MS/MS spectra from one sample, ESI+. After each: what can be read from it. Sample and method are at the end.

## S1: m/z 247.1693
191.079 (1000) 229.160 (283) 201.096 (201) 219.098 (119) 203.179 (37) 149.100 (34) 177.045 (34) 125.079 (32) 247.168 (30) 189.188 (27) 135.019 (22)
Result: The ion is C16H23O2+. This scan alone may not settle the call. Some main peaks are unassigned, so the spectrum may be mixed. Eluted at 8.8 min.

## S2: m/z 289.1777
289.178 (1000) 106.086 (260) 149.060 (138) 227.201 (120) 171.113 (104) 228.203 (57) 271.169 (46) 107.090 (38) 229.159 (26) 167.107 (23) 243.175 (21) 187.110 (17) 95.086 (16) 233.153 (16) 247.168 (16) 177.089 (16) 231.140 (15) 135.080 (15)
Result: By mass alone: 135.080 C9H11O+, 95.086 C7H11+. Formula: undetermined. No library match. Eluted at 10.0 min.

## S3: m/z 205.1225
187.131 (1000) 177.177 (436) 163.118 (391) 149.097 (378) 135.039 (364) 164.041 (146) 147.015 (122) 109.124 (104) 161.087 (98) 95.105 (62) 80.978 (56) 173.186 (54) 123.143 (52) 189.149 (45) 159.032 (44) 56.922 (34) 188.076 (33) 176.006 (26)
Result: The ion is C13H17O2+. This scan alone may not settle the call. Some main peaks are unassigned, so the spectrum may be mixed. Eluted at 8.3 min.

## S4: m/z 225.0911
197.096 (1000)(C14H13O+) 225.091 (884)(precursor) 165.070 (210)(C13H9+) 166.957 (60) 105.033 (54)(C7H5O+)
Result: Tentatively methyl 2-hydroxy-2,2-diphenylacetate, COC(=O)C(O)(c1ccccc1)c1ccccc1 (C15H14O3, [M+H-H2O]+). Eluted at 9.0 min.
Candidates for C15H14O3 [M+H-H2O]+, with the chance of each: methyl 2-hydroxy-2,2-diphenylacetate, COC(=O)C(O)(c1ccccc1)c1ccccc1 (0.51); other (0.49)

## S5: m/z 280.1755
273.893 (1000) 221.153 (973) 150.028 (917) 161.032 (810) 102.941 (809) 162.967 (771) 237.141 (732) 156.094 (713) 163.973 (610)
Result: The ion is C12H26NO6+. Another ion of the same compound would help confirm this. Eluted at 10.1 min.

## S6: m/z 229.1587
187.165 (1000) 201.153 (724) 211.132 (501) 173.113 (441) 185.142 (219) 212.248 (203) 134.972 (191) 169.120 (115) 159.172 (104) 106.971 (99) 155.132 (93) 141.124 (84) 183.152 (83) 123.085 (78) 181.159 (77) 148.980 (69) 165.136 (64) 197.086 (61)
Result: The ion is C16H21O+. This scan alone may not settle the call. Some main peaks are unassigned, so the spectrum may be mixed. Eluted at 10.1 min.

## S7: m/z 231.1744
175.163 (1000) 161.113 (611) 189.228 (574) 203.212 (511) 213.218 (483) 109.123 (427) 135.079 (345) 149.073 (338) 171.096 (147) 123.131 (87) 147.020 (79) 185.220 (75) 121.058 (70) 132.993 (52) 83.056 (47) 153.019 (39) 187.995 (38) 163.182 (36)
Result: The ion is C16H23O+. This scan alone may not settle the call. Some main peaks are unassigned, so the spectrum may be mixed. Eluted at 10.2 min.

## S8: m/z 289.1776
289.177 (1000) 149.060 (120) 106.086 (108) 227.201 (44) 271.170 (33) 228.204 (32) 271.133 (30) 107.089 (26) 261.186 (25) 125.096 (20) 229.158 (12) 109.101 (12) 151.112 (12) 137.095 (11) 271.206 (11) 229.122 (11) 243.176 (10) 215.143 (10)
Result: By mass alone: 151.112 C10H15O+, 125.096 C8H13O+, 109.101 C8H13+, 106.086 C4H12NO2+. Formula: undetermined. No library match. Eluted at 8.9 min.

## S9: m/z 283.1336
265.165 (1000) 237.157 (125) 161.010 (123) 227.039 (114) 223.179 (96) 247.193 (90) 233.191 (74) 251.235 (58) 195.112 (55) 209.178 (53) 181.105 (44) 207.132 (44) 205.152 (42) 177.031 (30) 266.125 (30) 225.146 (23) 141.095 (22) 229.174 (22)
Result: The ion is C18H19O3+. This scan alone may not settle the call. Some main peaks are unassigned, so the spectrum may be mixed. Eluted at 9.8 min.

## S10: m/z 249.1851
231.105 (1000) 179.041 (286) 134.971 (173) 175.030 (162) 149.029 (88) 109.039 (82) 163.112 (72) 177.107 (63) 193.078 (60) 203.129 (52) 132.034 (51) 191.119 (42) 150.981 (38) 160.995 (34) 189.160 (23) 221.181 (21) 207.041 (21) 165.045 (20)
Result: The ion is C16H25O2+. This scan alone may not settle the call. Some main peaks are unassigned, so the spectrum may be mixed. Eluted at 9.8 min.

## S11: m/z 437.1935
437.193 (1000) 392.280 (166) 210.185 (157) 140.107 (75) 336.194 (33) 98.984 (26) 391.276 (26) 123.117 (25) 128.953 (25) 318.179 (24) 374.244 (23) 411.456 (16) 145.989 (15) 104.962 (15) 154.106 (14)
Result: By mass alone: 140.107 C8H14NO+, 123.117 C9H15+. Formula: undetermined. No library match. Eluted at 9.3 min.

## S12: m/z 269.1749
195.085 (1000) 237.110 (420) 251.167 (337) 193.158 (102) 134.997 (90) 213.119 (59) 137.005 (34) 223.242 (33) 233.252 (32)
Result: The ion is C15H25O4+. This scan alone may not settle the call. Some main peaks are unassigned, so the spectrum may be mixed. Eluted at 8.9 min.

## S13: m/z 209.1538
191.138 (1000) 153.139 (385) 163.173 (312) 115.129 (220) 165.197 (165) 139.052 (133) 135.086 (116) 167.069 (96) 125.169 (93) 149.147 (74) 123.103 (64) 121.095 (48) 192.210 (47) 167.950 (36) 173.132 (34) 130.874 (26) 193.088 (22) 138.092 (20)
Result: The ion is C13H21O2+. This scan alone may not settle the call. Some main peaks are unassigned, so the spectrum may be mixed. Eluted at 10.2 min.

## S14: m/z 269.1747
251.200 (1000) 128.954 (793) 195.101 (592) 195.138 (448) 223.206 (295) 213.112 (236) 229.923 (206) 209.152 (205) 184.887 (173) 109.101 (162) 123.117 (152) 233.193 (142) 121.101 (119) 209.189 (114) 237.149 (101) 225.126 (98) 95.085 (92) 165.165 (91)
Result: Neutral losses: CH4O to 237.149, C4H8 to 213.112, C6H10O4 to 123.117. By mass alone: 123.117 C9H15+, 121.101 C9H13+, 109.101 C8H13+, 95.085 C7H11+. Formula: undetermined. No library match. Eluted at 9.9 min.

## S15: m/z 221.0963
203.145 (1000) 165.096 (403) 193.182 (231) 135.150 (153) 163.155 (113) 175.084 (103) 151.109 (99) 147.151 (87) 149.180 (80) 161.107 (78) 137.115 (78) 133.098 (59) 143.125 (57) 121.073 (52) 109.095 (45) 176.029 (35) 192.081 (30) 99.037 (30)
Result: The ion is C16H13O+. This scan alone may not settle the call. Some main peaks are unassigned, so the spectrum may be mixed. Eluted at 9.9 min.

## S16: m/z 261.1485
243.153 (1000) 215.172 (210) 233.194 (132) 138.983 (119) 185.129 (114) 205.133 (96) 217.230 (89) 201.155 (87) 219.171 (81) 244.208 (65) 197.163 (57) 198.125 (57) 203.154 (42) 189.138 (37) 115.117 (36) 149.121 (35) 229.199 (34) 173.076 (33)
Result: The ion is C16H21O3+. This scan alone may not settle the call. Some main peaks are unassigned, so the spectrum may be mixed. Eluted at 9.6 min.

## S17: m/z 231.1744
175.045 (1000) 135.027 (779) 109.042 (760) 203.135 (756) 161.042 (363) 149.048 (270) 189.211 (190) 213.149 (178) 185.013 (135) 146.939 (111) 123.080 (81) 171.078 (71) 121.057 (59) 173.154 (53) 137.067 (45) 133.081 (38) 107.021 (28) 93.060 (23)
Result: The ion is C16H23O+. This scan alone may not settle the call. Some main peaks are unassigned, so the spectrum may be mixed. Eluted at 9.1 min.

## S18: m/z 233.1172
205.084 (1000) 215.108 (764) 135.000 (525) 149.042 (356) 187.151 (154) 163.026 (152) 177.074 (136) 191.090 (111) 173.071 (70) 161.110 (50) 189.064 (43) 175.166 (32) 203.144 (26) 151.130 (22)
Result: The ion is C14H17O3+. This scan alone may not settle the call. Eluted at 8.5 min.

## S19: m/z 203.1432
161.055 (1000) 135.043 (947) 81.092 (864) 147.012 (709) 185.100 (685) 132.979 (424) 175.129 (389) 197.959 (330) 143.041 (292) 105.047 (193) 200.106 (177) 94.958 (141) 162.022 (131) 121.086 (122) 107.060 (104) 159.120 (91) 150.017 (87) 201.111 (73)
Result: The ion is C14H19O+. This scan alone may not settle the call. Some main peaks are unassigned, so the spectrum may be mixed. Eluted at 9.7 min.

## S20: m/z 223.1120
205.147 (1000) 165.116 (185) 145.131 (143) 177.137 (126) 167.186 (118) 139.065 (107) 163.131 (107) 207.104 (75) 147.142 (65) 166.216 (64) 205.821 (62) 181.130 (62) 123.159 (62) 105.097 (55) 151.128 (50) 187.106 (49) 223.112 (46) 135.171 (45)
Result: The ion is C16H15O+. This scan alone may not settle the call. Some main peaks are unassigned, so the spectrum may be mixed. Eluted at 9.8 min.

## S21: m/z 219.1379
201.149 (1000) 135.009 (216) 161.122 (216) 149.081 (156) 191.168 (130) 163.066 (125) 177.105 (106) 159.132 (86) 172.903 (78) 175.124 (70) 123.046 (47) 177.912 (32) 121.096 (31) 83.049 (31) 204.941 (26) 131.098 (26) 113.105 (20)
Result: The ion is C14H19O2+. This scan alone may not settle the call. Some main peaks are unassigned, so the spectrum may be mixed. Eluted at 9.3 min.

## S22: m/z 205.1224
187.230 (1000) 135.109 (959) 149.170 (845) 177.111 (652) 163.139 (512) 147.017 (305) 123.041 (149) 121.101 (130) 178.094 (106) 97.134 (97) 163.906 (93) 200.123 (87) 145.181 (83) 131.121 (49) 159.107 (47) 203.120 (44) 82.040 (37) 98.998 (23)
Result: The ion is C13H17O2+. This scan alone may not settle the call. Some main peaks are unassigned, so the spectrum may be mixed. Eluted at 9.6 min.

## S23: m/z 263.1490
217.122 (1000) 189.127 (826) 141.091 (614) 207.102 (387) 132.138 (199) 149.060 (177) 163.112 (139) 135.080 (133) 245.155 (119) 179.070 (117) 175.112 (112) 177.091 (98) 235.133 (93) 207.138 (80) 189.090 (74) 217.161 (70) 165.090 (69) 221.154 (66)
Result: By mass alone: 141.091 C8H13O2+, 132.138 C7H18NO+. Formula: undetermined. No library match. Eluted at 9.5 min.

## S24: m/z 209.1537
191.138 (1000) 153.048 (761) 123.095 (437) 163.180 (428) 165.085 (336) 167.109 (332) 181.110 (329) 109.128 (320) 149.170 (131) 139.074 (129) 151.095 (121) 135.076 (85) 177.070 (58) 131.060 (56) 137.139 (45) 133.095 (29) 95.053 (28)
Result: The ion is C13H21O2+. This scan alone may not settle the call. Some main peaks are unassigned, so the spectrum may be mixed. Eluted at 9.2 min.

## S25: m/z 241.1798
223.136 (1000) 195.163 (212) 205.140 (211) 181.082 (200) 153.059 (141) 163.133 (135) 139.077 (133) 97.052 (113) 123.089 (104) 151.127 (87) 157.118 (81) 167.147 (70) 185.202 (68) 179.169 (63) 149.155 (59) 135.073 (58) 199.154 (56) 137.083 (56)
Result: The ion is C14H25O3+. This scan alone may not settle the call. Some main peaks are unassigned, so the spectrum may be mixed. Eluted at 9.4 min.

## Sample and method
Organism or sample type: Homo sapiens
Mass spectrometer: LTQ Orbitrap Velos
Method: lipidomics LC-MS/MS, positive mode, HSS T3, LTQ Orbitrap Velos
Treatment: mock infection (no virus)
Material: primary lung fibroblasts
Time: 0 h
Title: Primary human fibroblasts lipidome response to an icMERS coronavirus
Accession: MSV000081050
